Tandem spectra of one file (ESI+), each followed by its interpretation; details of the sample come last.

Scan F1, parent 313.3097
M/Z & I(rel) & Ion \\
53.0033 & 139 &  \\
55.0553 & 554 & C4H7+ \\
57.0345 & 176 & C3H5O+ \\
57.0709 & 997 & C4H9+ \\
67.0552 & 560 & C5H7+ \\
69.0708 & 689 & C5H9+ \\
70.0741 & 81 &  \\
71.0864 & 413 & C5H11+ \\
79.0549 & 144 & C6H7+ \\
81.0706 & 1000 & C6H9+ \\
82.0741 & 107 &  \\
83.0863 & 351 & C6H11+ \\
85.1020 & 122 & C6H13+ \\
93.0705 & 165 & C7H9+ \\
95.0862 & 922 & C7H11+ \\
96.0895 & 75 &  \\
97.1018 & 153 & C7H13+ \\
105.0704 & 104 &  \\
107.0858 & 112 & C8H11+ \\
109.1016 & 303 & C8H13+ \\
121.1016 & 85 & C9H13+ \\
123.1172 & 91 & C9H15+ \\
ID: Likely formula C20H40O2 ([M+H]+, ion C20H41O2+). Estimated probability 0.87. tR 22 s.
Chance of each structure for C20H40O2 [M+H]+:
- eicosanoate, CCCCCCCCCCCCCCCCCCCC(=O)O: 0.11
- [3-methyl-3-(4,8,12-trimethyltridecyl)oxiran-2-yl]methanol, CC(C)CCCC(C)CCCC(C)CCCC1(C)OC1CO: 0.06
- 3,7,11,15-tetramethylhexadec-2-ene-1,2-diol, CC(CCCC(C)CCCC(C)CCCC(C)C)=C(O)CO: 0.04
- 1-hydroxyicosan-3-one, CCCCCCCCCCCCCCCCCC(=O)CCO: 0.03
- other: 0.76

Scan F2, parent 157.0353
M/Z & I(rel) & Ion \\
61.0117 & 247 & C2H5S+ loss of C2H8O2S \\
62.0195 & 81 &  \\
62.9909 & 40 &  \\
63.9988 & 1000 &  \\
70.0660 & 30 &  \\
79.0221 & 688 & C2H7OS+ loss of C2H6OS \\
106.0451 & 50 &  \\
ID: Ion formula probably C4H13O2S2+. Estimated probability 0.68. tR 54 s.

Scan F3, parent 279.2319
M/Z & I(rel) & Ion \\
53.0032 & 32 &  \\
55.0553 & 282 & C4H7+ \\
57.0709 & 64 & C4H9+ \\
65.0395 & 29 &  \\
67.0552 & 1000 & C5H7+ \\
68.0586 & 45 &  \\
69.0708 & 178 & C5H9+ \\
79.0550 & 196 & C6H7+ \\
81.0707 & 832 & C6H9+ \\
82.0740 & 38 &  \\
83.0863 & 74 & C6H11+ \\
91.0548 & 70 & C7H7+ \\
93.0705 & 149 & C7H9+ \\
95.0861 & 495 & C7H11+ \\
96.0895 & 32 &  \\
97.1017 & 30 &  \\
105.0703 & 61 & C8H9+ \\
107.0859 & 64 & C8H11+ \\
109.1016 & 139 & C8H13+ \\
119.0860 & 50 & C9H11+ \\
121.1016 & 28 &  \\
149.0233 & 27 &  \\
ID: Likely formula C18H30O2 ([M+H]+, ion C18H31O2+). Likely class: Fatty Acyls. Estimated probability 0.70. tR 29 s.

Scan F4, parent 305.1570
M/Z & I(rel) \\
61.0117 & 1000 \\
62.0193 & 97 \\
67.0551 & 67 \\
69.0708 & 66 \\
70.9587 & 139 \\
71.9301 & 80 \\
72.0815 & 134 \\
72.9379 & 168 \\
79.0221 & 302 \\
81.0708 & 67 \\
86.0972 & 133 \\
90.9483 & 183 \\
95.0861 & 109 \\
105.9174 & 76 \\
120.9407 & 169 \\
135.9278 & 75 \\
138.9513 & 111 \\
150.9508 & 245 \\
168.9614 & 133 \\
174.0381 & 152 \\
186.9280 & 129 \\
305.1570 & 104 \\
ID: Fragments with one fitting formula: 95.0861 C7H11+, 86.0972 C5H12N+, 81.0708 C6H9+, 72.0815 C4H10N+, 69.0708 C5H9+, 67.0551 C5H7+. No confident formula. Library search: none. tR 52 s.

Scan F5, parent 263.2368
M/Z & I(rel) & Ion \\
53.0033 & 115 & C3HO+ \\
53.0396 & 71 & C4H5+ \\
55.0553 & 302 & C4H7+ \\
57.0709 & 395 & C4H9+ \\
67.0552 & 1000 & C5H7+ \\
68.0586 & 68 &  \\
69.0708 & 236 & C5H9+ \\
71.0863 & 93 & C5H11+ \\
79.0551 & 667 & C6H7+ \\
81.0707 & 977 & C6H9+ \\
83.0862 & 83 & C6H11+ \\
91.0549 & 386 & C7H7+ \\
93.0705 & 402 & C7H9+ \\
95.0498 & 58 & C6H7O+ \\
95.0861 & 718 & C7H11+ \\
96.0895 & 75 &  \\
105.0704 & 304 & C8H9+ \\
107.0860 & 197 & C8H11+ \\
109.1017 & 168 & C8H13+ \\
119.0858 & 197 & C9H11+ \\
121.1017 & 115 & C9H13+ \\
133.1012 & 107 & C10H13+ \\
ID: Likely formula C18H30O ([M+H]+, ion C18H31O+). Estimated probability 0.83. tR 23 s.

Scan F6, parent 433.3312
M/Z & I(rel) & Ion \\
53.0032 & 41 & C3HO+ \\
55.0553 & 21 &  \\
57.0709 & 679 & C4H9+ \\
58.0743 & 25 &  \\
69.0708 & 45 & C5H9+ \\
71.0864 & 1000 & C5H11+ \\
72.0898 & 54 &  \\
73.0655 & 37 &  \\
81.0705 & 27 &  \\
85.1019 & 647 & C6H13+ \\
86.1051 & 24 &  \\
95.0861 & 36 &  \\
109.1020 & 22 &  \\
119.0856 & 22 &  \\
149.0233 & 836 & C8H5O3+ \\
150.0267 & 67 &  \\
167.0343 & 32 &  \\
191.0703 & 44 &  \\
209.0800 & 54 &  \\
ID: Likely formula C27H44O4 ([M+H]+, ion C27H45O4+). Estimated probability 0.91. tR 16 s.
Chance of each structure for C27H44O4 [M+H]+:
- CC(C)CCCCCCCOC(=O)c1ccccc1C(=O)OCCCCCCC(C)C: 0.14
- 2-O-decyl 1-O-nonyl benzene-1,2-dicarboxylate, CCCCCCCCCCOC(=O)c1ccccc1C(=O)OCCCCCCCCC: 0.09
- other: 0.77

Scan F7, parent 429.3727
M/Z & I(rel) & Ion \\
57.0709 & 348 & C4H9+ \\
69.0708 & 254 & C5H9+ \\
71.0864 & 270 & C5H11+ \\
81.0707 & 365 & C6H9+ \\
83.0862 & 135 & C6H11+ \\
85.1019 & 109 & C6H13+ \\
91.0585 & 134 &  \\
95.0861 & 514 & C7H11+ \\
97.1017 & 111 & C7H13+ \\
107.0858 & 124 & C8H11+ \\
109.1016 & 285 & C8H13+ \\
121.1014 & 184 & C9H13+ \\
123.1168 & 184 & C9H15+ \\
135.1168 & 131 & C10H15+ \\
149.0963 & 170 & C10H13O+ \\
163.1119 & 165 & C11H15O+ \\
165.0910 & 1000 & C10H13O2+ \\
166.0942 & 91 &  \\
175.1120 & 108 & C12H15O+ \\
177.0910 & 163 &  \\
191.1067 & 120 &  \\
205.1221 & 92 &  \\
ID: Ion formula probably C29H49O2+. Estimated probability 0.60. tR 28 s.
Chance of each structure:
- Cc1c(C)c2c(c(C)c1O)C=CC(C)(CCCC(C)CCCC(C)CCCC(C)C)O2 as [M+H]+: 0.20
- Tocopherylquinone, CC1=C(C)C(=O)C(CCC(C)(O)CCCC(C)CCCC(C)CCCC(C)C)=C(C)C1=O as [M+H-H2O]+: 0.06
- Cc1c(C)c2c(c(C)c1O)CCC(C)(CCCC(C)CCCC(C)CCCC(C)(C)O)O2 as [M+H-H2O]+: 0.04
- other: 0.70

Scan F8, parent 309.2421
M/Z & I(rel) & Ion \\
55.0553 & 743 & C4H7+ \\
57.0709 & 552 & C4H9+ \\
67.0552 & 970 & C5H7+ \\
69.0708 & 1000 & C5H9+ \\
71.0865 & 357 & C5H11+ \\
79.0550 & 519 & C6H7+ \\
81.0343 & 130 & C5H5O+ \\
81.0707 & 990 & C6H9+ \\
83.0499 & 152 & C5H7O+ \\
83.0862 & 450 & C6H11+ \\
91.0549 & 311 & C7H7+ \\
93.0705 & 551 & C7H9+ \\
95.0498 & 165 & C6H7O+ \\
95.0861 & 788 & C7H11+ \\
97.0654 & 154 & C6H9O+ \\
97.1017 & 231 & C7H13+ \\
105.0703 & 304 & C8H9+ \\
107.0860 & 358 & C8H11+ \\
109.1017 & 273 & C8H13+ \\
119.0856 & 221 & C9H11+ \\
121.1015 & 185 & C9H13+ \\
133.1010 & 142 & C10H13+ \\
ID: A weak lead: FA 18:3;O methyl ester, C19H32O3, [M+H]+. Estimated probability 0.61. tR 28 s.

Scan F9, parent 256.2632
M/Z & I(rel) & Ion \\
53.0033 & 180 &  \\
55.0189 & 52 & C3H3O+ \\
55.0553 & 498 & C4H7+ \\
57.0344 & 85 & C3H5O+ \\
57.0709 & 1000 & C4H9+ \\
58.0742 & 51 &  \\
67.0552 & 190 & C5H7+ \\
69.0708 & 377 & C5H9+ \\
71.0500 & 108 & C4H7O+ \\
71.0864 & 142 & C5H11+ \\
74.0609 & 240 & C3H8NO+ \\
79.0550 & 77 & C6H7+ \\
81.0707 & 176 & C6H9+ \\
83.0864 & 152 & C6H11+ \\
88.0763 & 392 & C4H10NO+ \\
91.0549 & 78 &  \\
93.0704 & 81 & C7H9+ \\
95.0861 & 107 & C7H11+ \\
102.0917 & 210 & C5H12NO+ \\
105.0704 & 59 &  \\
116.1072 & 51 & C6H14NO+ \\
117.0702 & 47 &  \\
ID: [M+H]+ of C16H33NO; a weak lead is Palmitamide, CCCCCCCCCCCCCCCC(N)=O or something close to it. Estimated probability 0.68. tR 20 s.
Chance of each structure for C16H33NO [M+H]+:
- Palmitamide, CCCCCCCCCCCCCCCC(N)=O: 0.28
- other: 0.72

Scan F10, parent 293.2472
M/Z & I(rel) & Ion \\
55.0553 & 181 & C4H7+ \\
57.0710 & 61 & C4H9+ \\
65.0396 & 32 &  \\
67.0552 & 1000 & C5H7+ \\
68.0584 & 52 &  \\
69.0708 & 161 & C5H9+ \\
79.0551 & 191 & C6H7+ \\
81.0707 & 927 & C6H9+ \\
82.0741 & 57 &  \\
83.0863 & 57 & C6H11+ \\
91.0549 & 82 & C7H7+ \\
93.0706 & 183 & C7H9+ \\
95.0861 & 604 & C7H11+ \\
96.0897 & 52 &  \\
105.0704 & 64 & C8H9+ \\
107.0860 & 99 & C8H11+ \\
109.1016 & 156 & C8H13+ \\
119.0862 & 46 & C9H11+ \\
121.1014 & 65 & C9H13+ \\
131.0858 & 49 & C10H11+ \\
133.1021 & 32 &  \\
145.1015 & 33 &  \\
ID: A weak lead: FA 18:3 methyl ester, C19H32O2, [M+H]+. Estimated probability 0.82. tR 31 s.

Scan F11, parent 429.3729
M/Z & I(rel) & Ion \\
57.0709 & 395 & C4H9+ \\
69.0708 & 300 & C5H9+ \\
71.0864 & 287 & C5H11+ \\
81.0707 & 347 & C6H9+ \\
83.0863 & 147 & C6H11+ \\
85.1019 & 142 & C6H13+ \\
91.0583 & 148 &  \\
93.0704 & 103 & C7H9+ \\
95.0861 & 647 & C7H11+ \\
97.1015 & 130 & C7H13+ \\
107.0859 & 149 & C8H11+ \\
109.1016 & 386 & C8H13+ \\
121.1014 & 179 & C9H13+ \\
123.1170 & 191 & C9H15+ \\
135.1168 & 162 & C10H15+ \\
149.0958 & 180 &  \\
163.1116 & 189 &  \\
165.0909 & 1000 &  \\
175.1116 & 135 &  \\
177.0907 & 179 &  \\
191.1064 & 150 &  \\
205.1221 & 139 &  \\
ID: Ion formula probably C29H49O2+. Estimated probability 0.60. tR 17 s.
Chance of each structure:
- Cc1c(C)c2c(c(C)c1O)C=CC(C)(CCCC(C)CCCC(C)CCCC(C)C)O2 as [M+H]+: 0.20
- Tocopherylquinone, CC1=C(C)C(=O)C(CCC(C)(O)CCCC(C)CCCC(C)CCCC(C)C)=C(C)C1=O as [M+H-H2O]+: 0.06
- Cc1c(C)c2c(c(C)c1O)CCC(C)(CCCC(C)CCCC(C)CCCC(C)(C)O)O2 as [M+H-H2O]+: 0.04
- other: 0.70

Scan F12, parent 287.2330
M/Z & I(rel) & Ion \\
55.0189 & 37 &  \\
58.0662 & 260 & C3H8N+ \\
59.0740 & 64 &  \\
60.0566 & 46 &  \\
60.0818 & 1000 & C3H10N+ \\
61.0851 & 31 &  \\
69.0708 & 397 & C5H9+ \\
70.0660 & 233 & C4H8N+ \\
70.0742 & 30 &  \\
72.0817 & 102 & C4H10N+ \\
74.0245 & 111 & C2H4NO2+ \\
84.0451 & 31 &  \\
84.0814 & 28 &  \\
84.9605 & 30 &  \\
86.0972 & 882 & C5H12N+ \\
87.1005 & 44 &  \\
88.9533 & 21 &  \\
97.0653 & 33 &  \\
116.0710 & 64 & C5H10NO2+ \\
132.1021 & 26 &  \\
140.1069 & 55 & C8H14NO+ \\
ID: Ion formula probably C15H31N2O3+. Estimated probability 0.79. tR 40 s.

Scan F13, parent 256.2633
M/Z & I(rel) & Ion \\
53.0032 & 199 &  \\
55.0553 & 504 & C4H7+ \\
56.0586 & 55 &  \\
57.0345 & 56 & C3H5O+ \\
57.0709 & 1000 & C4H9+ \\
58.0741 & 77 &  \\
67.0553 & 158 & C5H7+ \\
69.0708 & 425 & C5H9+ \\
71.0500 & 104 & C4H7O+ \\
71.0863 & 131 & C5H11+ \\
74.0610 & 208 & C3H8NO+ \\
79.0551 & 112 & C6H7+ \\
81.0705 & 177 & C6H9+ \\
83.0498 & 53 & C5H7O+ \\
83.0863 & 127 & C6H11+ \\
88.0764 & 407 & C4H10NO+ \\
91.0549 & 65 &  \\
93.0704 & 115 & C7H9+ \\
95.0860 & 94 & C7H11+ \\
102.0915 & 197 & C5H12NO+ \\
105.0704 & 53 &  \\
116.1074 & 67 & C6H14NO+ \\
ID: [M+H]+ of C16H33NO; a weak lead is Palmitamide, CCCCCCCCCCCCCCCC(N)=O or something close to it. Estimated probability 0.68. tR 30 s.
Chance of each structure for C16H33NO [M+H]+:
- Palmitamide, CCCCCCCCCCCCCCCC(N)=O: 0.28
- other: 0.72

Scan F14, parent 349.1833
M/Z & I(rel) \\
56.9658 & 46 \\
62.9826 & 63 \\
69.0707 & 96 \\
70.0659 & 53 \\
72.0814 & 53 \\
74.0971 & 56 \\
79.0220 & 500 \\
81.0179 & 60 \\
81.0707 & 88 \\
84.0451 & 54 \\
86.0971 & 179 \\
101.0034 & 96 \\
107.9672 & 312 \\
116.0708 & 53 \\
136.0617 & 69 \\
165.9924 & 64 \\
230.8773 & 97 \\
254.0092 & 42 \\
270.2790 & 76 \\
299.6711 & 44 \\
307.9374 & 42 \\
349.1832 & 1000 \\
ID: Fragments with one fitting formula: 116.0708 C5H10NO2+, 86.0971 C5H12N+, 84.0451 C4H6NO+, 81.0707 C6H9+, 74.0971 C4H12N+, 72.0814 C4H10N+, 70.0659 C4H8N+, 69.0707 C5H9+. Commonly read as 86.0971 (leucine or isoleucine immonium), though other structures fit. No confident formula. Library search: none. tR 52 s.

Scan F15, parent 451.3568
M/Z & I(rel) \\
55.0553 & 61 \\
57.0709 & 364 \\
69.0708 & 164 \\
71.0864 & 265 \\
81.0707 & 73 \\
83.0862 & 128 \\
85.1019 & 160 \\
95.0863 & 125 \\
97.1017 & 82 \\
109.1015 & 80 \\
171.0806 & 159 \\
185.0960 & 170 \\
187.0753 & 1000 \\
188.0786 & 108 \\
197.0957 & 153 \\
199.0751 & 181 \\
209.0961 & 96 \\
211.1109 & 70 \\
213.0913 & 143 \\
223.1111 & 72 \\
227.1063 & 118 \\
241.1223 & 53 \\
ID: Fragments with one fitting formula: 109.1015 C8H13+, 97.1017 C7H13+, 95.0863 C7H11+, 85.1019 C6H13+, 83.0862 C6H11+, 81.0707 C6H9+, 71.0864 C5H11+, 69.0708 C5H9+. No confident formula. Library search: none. tR 15 s.

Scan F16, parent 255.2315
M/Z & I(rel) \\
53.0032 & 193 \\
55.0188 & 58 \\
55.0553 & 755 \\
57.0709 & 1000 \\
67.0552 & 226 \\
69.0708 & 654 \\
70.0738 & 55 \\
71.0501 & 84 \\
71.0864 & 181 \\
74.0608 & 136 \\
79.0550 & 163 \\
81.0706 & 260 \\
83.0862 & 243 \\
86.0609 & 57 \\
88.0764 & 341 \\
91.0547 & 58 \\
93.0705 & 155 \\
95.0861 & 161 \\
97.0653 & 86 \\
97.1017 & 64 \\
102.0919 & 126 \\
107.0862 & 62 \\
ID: Fragments with one fitting formula: 97.1017 C7H13+, 97.0653 C6H9O+, 95.0861 C7H11+, 83.0862 C6H11+, 81.0706 C6H9+, 71.0864 C5H11+, 69.0708 C5H9+. No confident formula. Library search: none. tR 20 s.

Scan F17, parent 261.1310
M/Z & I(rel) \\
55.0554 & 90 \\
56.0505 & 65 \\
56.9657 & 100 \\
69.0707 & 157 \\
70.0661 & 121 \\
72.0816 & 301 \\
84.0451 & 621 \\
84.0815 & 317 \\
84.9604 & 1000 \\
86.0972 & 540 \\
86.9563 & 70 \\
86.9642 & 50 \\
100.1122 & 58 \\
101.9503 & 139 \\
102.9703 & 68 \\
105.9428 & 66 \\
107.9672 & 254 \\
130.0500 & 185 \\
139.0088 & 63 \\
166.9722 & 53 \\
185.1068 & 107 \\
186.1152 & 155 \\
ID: Fragments with one fitting formula: 100.1122 C6H14N+, 86.0972 C5H12N+, 84.0815 C5H10N+, 84.0451 C4H6NO+, 69.0707 C5H9+. Commonly read as 86.0972 (leucine or isoleucine immonium), 84.0815 (lysine or pipecolate immonium), 84.0451 (glutamate or glutamine fragment), though other structures fit. No confident formula. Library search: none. tR 44 s.

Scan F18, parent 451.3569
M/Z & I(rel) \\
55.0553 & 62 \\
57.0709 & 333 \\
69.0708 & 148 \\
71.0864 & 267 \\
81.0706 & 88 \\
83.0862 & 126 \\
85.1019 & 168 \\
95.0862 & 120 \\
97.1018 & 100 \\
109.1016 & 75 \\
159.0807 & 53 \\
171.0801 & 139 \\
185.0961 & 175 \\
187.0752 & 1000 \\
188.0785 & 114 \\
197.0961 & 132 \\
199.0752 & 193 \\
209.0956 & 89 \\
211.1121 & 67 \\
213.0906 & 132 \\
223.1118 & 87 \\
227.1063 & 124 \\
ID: Fragments with one fitting formula: 109.1016 C8H13+, 97.1018 C7H13+, 95.0862 C7H11+, 85.1019 C6H13+, 83.0862 C6H11+, 81.0706 C6H9+, 71.0864 C5H11+, 69.0708 C5H9+. No confident formula. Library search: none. tR 25 s.

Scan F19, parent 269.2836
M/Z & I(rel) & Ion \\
53.0033 & 159 &  \\
55.0553 & 1000 & C4H7+ \\
56.0586 & 51 &  \\
57.0709 & 556 & C4H9+ \\
67.0552 & 164 & C5H7+ \\
69.0708 & 982 & C5H9+ \\
70.0743 & 59 &  \\
71.0500 & 35 &  \\
71.0864 & 156 & C5H11+ \\
74.0609 & 33 &  \\
79.0550 & 121 &  \\
81.0707 & 197 & C6H9+ \\
82.0740 & 35 &  \\
83.0862 & 312 & C6H11+ \\
85.1020 & 32 &  \\
88.0765 & 95 &  \\
91.0549 & 52 &  \\
93.0706 & 95 &  \\
95.0861 & 112 & C7H11+ \\
97.1017 & 126 & C7H13+ \\
102.0919 & 38 &  \\
107.0858 & 54 &  \\
ID: A weak lead: FOH 18:1, C18H36O, [M+H]+. Estimated probability 0.55. tR 24 s.

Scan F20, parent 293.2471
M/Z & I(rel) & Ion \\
55.0553 & 192 & C4H7+ \\
57.0709 & 61 & C4H9+ \\
65.0395 & 36 &  \\
67.0552 & 1000 & C5H7+ \\
68.0585 & 51 &  \\
69.0708 & 168 & C5H9+ \\
79.0551 & 232 & C6H7+ \\
81.0707 & 938 & C6H9+ \\
82.0739 & 50 &  \\
83.0864 & 67 & C6H11+ \\
91.0549 & 106 & C7H7+ \\
93.0705 & 223 & C7H9+ \\
95.0861 & 666 & C7H11+ \\
96.0891 & 50 &  \\
105.0704 & 81 & C8H9+ \\
107.0859 & 119 & C8H11+ \\
109.1015 & 171 & C8H13+ \\
119.0859 & 63 & C9H11+ \\
121.1013 & 64 & C9H13+ \\
131.0857 & 60 & C10H11+ \\
135.1168 & 40 &  \\
149.0234 & 38 &  \\
ID: A weak lead: FA 18:3 methyl ester, C19H32O2, [M+H]+. Estimated probability 0.82. tR 21 s.

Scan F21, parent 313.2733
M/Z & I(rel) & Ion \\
53.0033 & 115 & C3HO+ \\
55.0553 & 422 & C4H7+ \\
57.0345 & 163 & C3H5O+ \\
57.0709 & 841 & C4H9+ \\
67.0552 & 482 & C5H7+ \\
69.0708 & 687 & C5H9+ \\
71.0865 & 386 & C5H11+ \\
79.0551 & 117 & C6H7+ \\
81.0706 & 1000 & C6H9+ \\
82.0740 & 67 &  \\
83.0863 & 314 & C6H11+ \\
85.1019 & 98 & C6H13+ \\
91.0549 & 81 & C7H7+ \\
93.0703 & 132 & C7H9+ \\
95.0861 & 740 & C7H11+ \\
96.0894 & 81 &  \\
97.1017 & 158 & C7H13+ \\
105.0703 & 73 & C8H9+ \\
107.0860 & 80 & C8H11+ \\
109.1014 & 262 & C8H13+ \\
119.0856 & 66 & C9H11+ \\
123.1174 & 98 & C9H15+ \\
ID: A weak lead: FA 18:1;O methyl ester, C19H36O3, [M+H]+. Estimated probability 0.82. tR 24 s.

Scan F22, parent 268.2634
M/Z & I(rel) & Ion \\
53.0033 & 112 & C3HO+ \\
53.0396 & 43 & C4H5+ \\
55.0188 & 39 &  \\
55.0553 & 944 & C4H7+ \\
57.0709 & 476 & C4H9+ \\
67.0552 & 338 & C5H7+ \\
69.0708 & 1000 & C5H9+ \\
71.0501 & 48 & C4H7O+ \\
71.0864 & 150 & C5H11+ \\
79.0550 & 117 & C6H7+ \\
81.0707 & 346 & C6H9+ \\
83.0499 & 36 &  \\
83.0863 & 355 & C6H11+ \\
91.0549 & 78 & C7H7+ \\
93.0705 & 116 & C7H9+ \\
95.0861 & 230 & C7H11+ \\
97.0654 & 37 &  \\
97.1018 & 126 & C7H13+ \\
105.0704 & 40 &  \\
107.0857 & 48 & C8H11+ \\
109.1014 & 78 & C8H13+ \\
121.1015 & 35 &  \\
ID: Ion formula probably C17H34NO+. The call may need more than this one scan. Estimated probability 0.57. tR 19 s.

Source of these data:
Organism or sample type: Desmonostoc muscorum
Mass spectrometer: Q Exactive Focus
Preparation in this study: SPE fractionation with n-hexane, ethyl acetate and methanol; analysed on a Q Exactive Focus.
Study design: Solid-phase extraction fractions of increasing polarity (n-hexane, ethyl acetate, methanol) from the cyanobacterium Desmonostoc muscorum LEGE 12446 were analysed by LC-MS/MS for natural products.
Material: cyanobacterial biomass extract
Method: Q Exactive Focus
Strain: LEGE 12446
Study: Desmonostoc muscorum LEGE 12446
